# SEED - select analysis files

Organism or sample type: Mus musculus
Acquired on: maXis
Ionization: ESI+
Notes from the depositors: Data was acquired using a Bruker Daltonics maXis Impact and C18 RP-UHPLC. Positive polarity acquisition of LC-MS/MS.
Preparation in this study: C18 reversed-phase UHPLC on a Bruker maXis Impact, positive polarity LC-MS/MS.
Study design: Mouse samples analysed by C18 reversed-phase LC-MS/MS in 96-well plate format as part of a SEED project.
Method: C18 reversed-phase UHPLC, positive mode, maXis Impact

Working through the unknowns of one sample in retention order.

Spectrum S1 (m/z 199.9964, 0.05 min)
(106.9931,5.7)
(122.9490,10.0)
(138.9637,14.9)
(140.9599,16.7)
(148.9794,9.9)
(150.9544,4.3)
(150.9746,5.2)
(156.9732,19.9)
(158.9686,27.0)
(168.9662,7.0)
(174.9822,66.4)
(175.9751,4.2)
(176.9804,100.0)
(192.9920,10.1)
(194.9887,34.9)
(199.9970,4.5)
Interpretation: Reads as inorganic or metal-containing ion.

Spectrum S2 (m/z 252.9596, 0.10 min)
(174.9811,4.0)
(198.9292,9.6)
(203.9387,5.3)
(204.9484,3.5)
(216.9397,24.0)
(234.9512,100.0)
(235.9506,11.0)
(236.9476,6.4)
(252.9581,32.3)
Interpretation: Reads as inorganic or metal-containing ion.

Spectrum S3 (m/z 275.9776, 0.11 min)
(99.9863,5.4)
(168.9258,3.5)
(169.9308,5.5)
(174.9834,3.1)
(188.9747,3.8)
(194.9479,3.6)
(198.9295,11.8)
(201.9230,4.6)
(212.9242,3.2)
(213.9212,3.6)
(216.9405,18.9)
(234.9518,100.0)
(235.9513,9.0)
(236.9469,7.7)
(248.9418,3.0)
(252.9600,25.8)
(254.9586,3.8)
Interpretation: Reads as inorganic or metal-containing ion.

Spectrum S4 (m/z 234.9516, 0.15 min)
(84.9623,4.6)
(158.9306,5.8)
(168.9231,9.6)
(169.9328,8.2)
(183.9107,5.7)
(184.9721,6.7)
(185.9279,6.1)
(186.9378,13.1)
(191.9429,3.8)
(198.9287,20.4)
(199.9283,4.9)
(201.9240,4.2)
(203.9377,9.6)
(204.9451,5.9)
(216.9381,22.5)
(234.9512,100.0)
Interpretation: Reads as inorganic or metal-containing ion.

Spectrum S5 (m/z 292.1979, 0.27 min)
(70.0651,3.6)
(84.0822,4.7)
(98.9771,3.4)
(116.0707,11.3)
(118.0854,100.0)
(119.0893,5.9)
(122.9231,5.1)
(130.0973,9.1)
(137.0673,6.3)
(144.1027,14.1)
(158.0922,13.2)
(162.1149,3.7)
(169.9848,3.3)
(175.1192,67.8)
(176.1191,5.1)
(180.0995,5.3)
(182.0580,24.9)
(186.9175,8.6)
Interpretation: By mass alone: 144.1027 C7H14NO2+, 118.0854 C5H12NO2+, 116.0707 C5H10NO2+.

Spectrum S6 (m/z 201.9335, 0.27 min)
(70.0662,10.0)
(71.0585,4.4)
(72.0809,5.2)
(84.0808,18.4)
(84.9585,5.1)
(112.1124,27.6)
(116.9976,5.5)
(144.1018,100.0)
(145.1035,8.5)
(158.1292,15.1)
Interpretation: Not annotated.

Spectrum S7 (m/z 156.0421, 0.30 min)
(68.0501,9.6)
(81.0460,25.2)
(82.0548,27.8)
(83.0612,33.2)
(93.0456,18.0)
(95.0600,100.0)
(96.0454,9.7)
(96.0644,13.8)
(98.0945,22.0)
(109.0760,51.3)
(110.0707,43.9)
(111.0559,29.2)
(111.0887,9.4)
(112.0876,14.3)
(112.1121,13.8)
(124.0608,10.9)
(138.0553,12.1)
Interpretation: By mass alone: 68.0501 C4H6N+.

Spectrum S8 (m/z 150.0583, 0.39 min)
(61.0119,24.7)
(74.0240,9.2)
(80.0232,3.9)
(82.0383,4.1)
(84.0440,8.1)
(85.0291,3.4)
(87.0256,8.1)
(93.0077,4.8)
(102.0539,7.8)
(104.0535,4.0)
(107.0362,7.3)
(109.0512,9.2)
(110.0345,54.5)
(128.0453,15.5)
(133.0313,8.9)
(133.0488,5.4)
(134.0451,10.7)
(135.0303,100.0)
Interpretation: Ion formula C5H12NO2S+; adduct and structure open. Much of the strong signal is not assigned to this ion.

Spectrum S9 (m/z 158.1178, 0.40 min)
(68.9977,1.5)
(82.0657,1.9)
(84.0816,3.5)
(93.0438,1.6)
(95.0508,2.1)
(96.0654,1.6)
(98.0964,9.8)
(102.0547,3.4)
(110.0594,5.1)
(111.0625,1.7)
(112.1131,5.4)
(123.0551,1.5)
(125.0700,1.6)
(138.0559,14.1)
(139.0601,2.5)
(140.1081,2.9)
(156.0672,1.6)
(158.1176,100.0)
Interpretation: Tentative composition C8H16NO2+.

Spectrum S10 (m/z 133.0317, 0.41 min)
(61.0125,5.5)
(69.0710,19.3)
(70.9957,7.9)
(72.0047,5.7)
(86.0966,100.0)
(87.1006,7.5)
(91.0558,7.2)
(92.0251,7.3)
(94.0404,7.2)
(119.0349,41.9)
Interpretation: By mass alone: 69.0710 C5H9+.

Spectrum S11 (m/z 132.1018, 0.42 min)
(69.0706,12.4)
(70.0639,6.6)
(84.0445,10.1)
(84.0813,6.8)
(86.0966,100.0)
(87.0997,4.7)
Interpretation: Tentatively Leucine, CC(C)CC(N)C(=O)O or a related isomer (C6H13NO2, [M+H]+).
Structure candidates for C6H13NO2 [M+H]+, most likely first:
  0.63 Leucine, CC(C)CC(N)C(=O)O
  0.05 Isoleucine, CCC(C)C(N)C(=O)O
  0.32 other
Fragment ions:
  69.0706 C5H9+ (CH5NO2 lost)
  70.0639 C4H8N+ (C2H6O2 lost)
  84.0445 C4H6NO+ (C2H8O lost)
  84.0813 C5H10N+ (CH4O2 lost)
  86.0966 C5H12N+ (CH2O2 lost)

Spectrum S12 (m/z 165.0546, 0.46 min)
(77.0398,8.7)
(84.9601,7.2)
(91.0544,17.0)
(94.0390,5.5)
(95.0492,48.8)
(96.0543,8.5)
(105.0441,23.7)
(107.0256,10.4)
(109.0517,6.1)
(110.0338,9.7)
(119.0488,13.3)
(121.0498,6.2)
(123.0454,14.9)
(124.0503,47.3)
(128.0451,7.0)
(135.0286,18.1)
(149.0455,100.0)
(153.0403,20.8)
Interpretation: Tentative composition C9H9O3+. Much of the strong signal is not assigned to this ion.

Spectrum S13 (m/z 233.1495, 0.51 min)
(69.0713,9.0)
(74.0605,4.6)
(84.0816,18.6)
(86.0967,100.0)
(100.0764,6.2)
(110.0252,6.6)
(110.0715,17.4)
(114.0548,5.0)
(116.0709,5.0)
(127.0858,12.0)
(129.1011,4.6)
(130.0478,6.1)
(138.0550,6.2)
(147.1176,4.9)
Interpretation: C10H21N2O4+; most likely C10H20N2O4 as [M+H]+. No structure assigned.
Fragment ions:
  74.0605 C3H8NO+
  84.0816 C5H10N+
  86.0967 C5H12N+
  100.0764 C5H10NO+
  114.0548 C5H8NO2+
  116.0709 C5H10NO2+
  127.0858 C6H11N2O+
  129.1011 C6H13N2O+
  138.0550 C7H8NO2+ (C3H13NO2 lost)

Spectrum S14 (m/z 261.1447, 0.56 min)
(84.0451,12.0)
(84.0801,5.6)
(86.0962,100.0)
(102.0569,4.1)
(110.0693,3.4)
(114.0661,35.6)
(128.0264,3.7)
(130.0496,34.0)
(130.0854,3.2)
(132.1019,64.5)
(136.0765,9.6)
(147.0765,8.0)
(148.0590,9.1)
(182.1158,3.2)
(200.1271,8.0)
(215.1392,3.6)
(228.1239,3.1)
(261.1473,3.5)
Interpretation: C11H21N2O5+; most likely C11H20N2O5 as [M+H]+. No structure assigned.
Structure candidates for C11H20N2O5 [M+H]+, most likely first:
  0.07 Leu-Glu, CC(C)CC(N)C(=O)NC(CCC(=O)O)C(=O)O
  0.04 Isoleucylglutamate, CCC(C)C(N)C(=O)NC(CCC(=O)O)C(=O)O
  0.89 other
Fragment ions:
  84.0451 C4H6NO+
  84.0801 C5H10N+
  86.0962 C5H12N+
  130.0496 C5H8NO3+
  132.1019 C6H14NO2+
  136.0765 C8H10NO+
  147.0765 C5H11N2O3+
  148.0590 C5H10NO4+
  200.1271 C10H18NO3+ (CH3NO2 lost)

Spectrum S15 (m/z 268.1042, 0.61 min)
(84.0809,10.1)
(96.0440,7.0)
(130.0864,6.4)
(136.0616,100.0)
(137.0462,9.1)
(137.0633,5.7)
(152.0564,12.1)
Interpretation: Likely Adenosine, Nc1ncnc2c1ncn2C1OC(CO)C(O)C1O (C10H13N5O4, [M+H]+). Class: Purine nucleosides.
Structure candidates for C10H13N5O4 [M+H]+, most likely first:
  0.76 Adenosine, Nc1ncnc2c1ncn2C1OC(CO)C(O)C1O
  0.24 other
Fragment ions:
  84.0809 C5H10N+
  96.0440 C5H6NO+
  130.0864 C6H12NO2+
  136.0616 C5H6N5+ protonated adenine
  137.0462 C5H5N4O+
  152.0564 C5H6N5O+
